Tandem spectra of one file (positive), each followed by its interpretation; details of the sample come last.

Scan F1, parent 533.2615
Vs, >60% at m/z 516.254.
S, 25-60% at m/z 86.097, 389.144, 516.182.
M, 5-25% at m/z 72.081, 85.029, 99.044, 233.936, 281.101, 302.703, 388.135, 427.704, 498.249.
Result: Best ion formula, uncertain: C29H38N2NaO6+. Another ion of the same compound would help confirm this. tR 11.8 min.

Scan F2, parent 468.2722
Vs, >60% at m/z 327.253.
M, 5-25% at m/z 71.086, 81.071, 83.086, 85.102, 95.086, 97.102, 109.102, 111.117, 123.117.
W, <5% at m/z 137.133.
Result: Best ion formula, uncertain: C21H43NO8P+. Likely class: Glycerophospholipids. Estimated probability 0.88. tR 11.8 min.
Peak formulas, by exact mass: 71.086: C5H11+; 81.071: C6H9+; 83.086: C6H11+; 85.102: C6H13+; 95.086: C7H11+; 97.102: C7H13+; 109.102: C8H13+; 111.117: C8H15+; 123.117: C9H15+; 137.133: C10H17+; 327.253: C19H35O4+

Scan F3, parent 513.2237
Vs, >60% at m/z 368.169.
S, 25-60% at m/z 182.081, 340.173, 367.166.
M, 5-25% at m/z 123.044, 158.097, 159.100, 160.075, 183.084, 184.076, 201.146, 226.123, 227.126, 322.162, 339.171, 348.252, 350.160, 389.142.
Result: Mass differences fit C6H10O4 to 367.166. Small ions: 158.097 C11H12N+, 123.044 C7H7O2+. No formula scored well. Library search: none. tR 11.9 min.

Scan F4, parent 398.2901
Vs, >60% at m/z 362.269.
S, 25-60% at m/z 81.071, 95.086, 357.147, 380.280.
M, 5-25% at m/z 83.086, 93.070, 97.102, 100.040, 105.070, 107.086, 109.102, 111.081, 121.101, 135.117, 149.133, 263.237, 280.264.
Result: Likely formula C22H39NO5 ([M+H]+, ion C22H40NO5+). Likely class: Fatty Acyls. Estimated probability 0.82. tR 11.9 min.
Peak formulas, by exact mass: 81.071: C6H9+; 83.086: C6H11+; 93.070: C7H9+; 95.086: C7H11+; 97.102: C7H13+; 100.040: C4H6NO2+; 105.070: C8H9+; 107.086: C8H11+; 109.102: C8H13+; 111.081: C7H11O+; 121.101: C9H13+; 135.117: C10H15+; 149.133: C11H17+; 263.237: C18H31O+; 280.264: C18H34NO+; 362.269: C22H36NO3+; 380.280: C22H38NO4+

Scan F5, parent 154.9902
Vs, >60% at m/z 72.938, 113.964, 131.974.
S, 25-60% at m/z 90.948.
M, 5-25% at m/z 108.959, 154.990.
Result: Reads as inorganic or metal-containing ion. Estimated probability 0.80. tR 11.9 min.

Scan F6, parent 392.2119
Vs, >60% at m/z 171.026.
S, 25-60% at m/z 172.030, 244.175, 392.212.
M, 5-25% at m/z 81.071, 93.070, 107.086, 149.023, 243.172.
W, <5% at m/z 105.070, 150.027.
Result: Small ions: 107.086 C8H11+, 93.070 C7H9+, 81.071 C6H9+. No formula scored well. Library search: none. tR 11.9 min.

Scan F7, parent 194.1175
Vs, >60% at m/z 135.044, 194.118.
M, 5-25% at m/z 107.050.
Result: [M]+ of C11H16NO2; a weak lead is (4-carboxyphenyl)methyl-trimethylazanium, C[N+](C)(C)Cc1ccc(C(=O)O)cc1 or something close to it. Estimated probability 0.52. tR 11.9 min.
Chance of each structure for C11H16NO2 [M]+: 34% (4-carboxyphenyl)methyl-trimethylazanium, C[N+](C)(C)Cc1ccc(C(=O)O)cc1; 6% (3-carboxyphenyl)methyl-trimethylazanium, C[N+](C)(C)Cc1cccc(C(=O)O)c1; 60% other
Peak formulas, by exact mass: 107.050: C7H7O+; 135.044: C8H7O2+; 194.118: C11H16NO2+ (precursor)

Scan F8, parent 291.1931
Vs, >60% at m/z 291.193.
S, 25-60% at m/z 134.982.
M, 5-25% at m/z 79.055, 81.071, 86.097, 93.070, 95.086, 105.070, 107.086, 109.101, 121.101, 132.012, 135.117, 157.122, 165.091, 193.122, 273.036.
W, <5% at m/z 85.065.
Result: Small ions: 157.122 C9H17O2+, 135.117 C10H15+, 121.101 C9H13+, 109.101 C8H13+, 107.086 C8H11+, 95.086 C7H11+, 93.070 C7H9+, 86.097 C5H12N+, 85.065 C5H9O+, 79.055 C6H7+. No formula scored well. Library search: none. tR 12.1 min.

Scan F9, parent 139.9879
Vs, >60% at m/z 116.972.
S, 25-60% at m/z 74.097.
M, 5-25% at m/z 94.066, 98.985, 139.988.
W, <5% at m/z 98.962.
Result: Reads as inorganic or metal-containing ion. Estimated probability 0.80. tR 12.1 min.

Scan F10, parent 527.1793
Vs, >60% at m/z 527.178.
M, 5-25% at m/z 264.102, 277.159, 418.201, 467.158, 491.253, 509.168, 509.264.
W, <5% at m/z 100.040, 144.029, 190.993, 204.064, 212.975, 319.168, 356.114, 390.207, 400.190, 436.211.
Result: Small ions: 144.029 C5H6NO4+, 100.040 C4H6NO2+. No formula scored well. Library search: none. tR 12.1 min.

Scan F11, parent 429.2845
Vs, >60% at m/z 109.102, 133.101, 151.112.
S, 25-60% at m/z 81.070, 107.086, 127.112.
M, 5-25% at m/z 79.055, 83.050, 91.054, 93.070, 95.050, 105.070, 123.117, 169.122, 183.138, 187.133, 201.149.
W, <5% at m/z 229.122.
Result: Likely formula C23H40O7 ([M+H]+, ion C23H41O7+). Estimated probability 0.83. tR 12.1 min.
Chance of each structure for C23H40O7 [M+H]+: 6% CCCCCC(CC(O)CC(=O)OC(CC=CC(=O)OC)CCCCC)OC(C)=O (in silico); 4% CCCCCC1CC(OC)CC(=O)OC(CCCCC)CC(OC(C)=O)CC(=O)O1 (in silico); 90% other
Peak formulas, by exact mass: 79.055: C6H7+; 81.070: C6H9+; 83.050: C5H7O+; 91.054: C7H7+; 93.070: C7H9+; 95.050: C6H7O+; 105.070: C8H9+; 107.086: C8H11+; 109.102: C8H13+; 123.117: C9H15+; 127.112: C8H15O+; 133.101: C10H13+; 151.112: C10H15O+; 169.122: C10H17O2+; 183.138: C11H19O2+; 187.133: C10H19O3+; 201.149: C11H21O3+

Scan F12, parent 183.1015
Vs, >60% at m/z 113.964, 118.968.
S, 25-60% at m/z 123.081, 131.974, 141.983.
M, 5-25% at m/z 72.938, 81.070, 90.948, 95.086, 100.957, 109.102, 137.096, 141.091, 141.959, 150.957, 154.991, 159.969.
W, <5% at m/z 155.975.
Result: The ion is C10H15O3+. Much of the strong signal is not assigned to this ion. tR 12.2 min.

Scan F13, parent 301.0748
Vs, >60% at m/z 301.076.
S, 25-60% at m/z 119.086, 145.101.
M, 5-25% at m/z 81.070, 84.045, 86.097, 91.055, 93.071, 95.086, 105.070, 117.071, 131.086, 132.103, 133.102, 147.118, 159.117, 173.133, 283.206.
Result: Small ions: 159.117 C12H15+, 147.118 C11H15+, 145.101 C11H13+, 133.102 C10H13+, 131.086 C10H11+, 119.086 C9H11+, 117.071 C9H9+, 105.070 C8H9+, 95.086 C7H11+, 81.070 C6H9+. No formula scored well. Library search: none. tR 12.2 min.

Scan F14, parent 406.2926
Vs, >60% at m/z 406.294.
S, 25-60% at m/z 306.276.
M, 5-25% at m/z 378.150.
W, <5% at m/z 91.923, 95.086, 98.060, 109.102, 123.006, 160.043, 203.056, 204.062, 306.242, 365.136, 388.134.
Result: Best ion formula, uncertain: C22H41NNaO4+. A better scan would help confirm this. Estimated probability 0.81. tR 12.2 min.
Peak formulas, by exact mass: 95.086: C7H11+; 98.060: C5H8NO+; 109.102: C8H13+; 123.006: C4H4NaO3+; 306.242: C17H33NNaO2+; 306.276: C18H37NNaO+; 406.294: C22H41NNaO4+ (precursor)

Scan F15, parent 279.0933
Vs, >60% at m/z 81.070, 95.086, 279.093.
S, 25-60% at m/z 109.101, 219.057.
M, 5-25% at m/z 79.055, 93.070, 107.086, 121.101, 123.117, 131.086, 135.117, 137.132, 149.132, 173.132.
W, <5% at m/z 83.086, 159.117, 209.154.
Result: The ion is C18H16OP+. tR 12.2 min.

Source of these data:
Organism or sample type: Streptomyces clavuligerus
Strain: ATCC 27064
Dataset: Streptomyces clavuligerus Lab
Keywords: Specialized metabolites
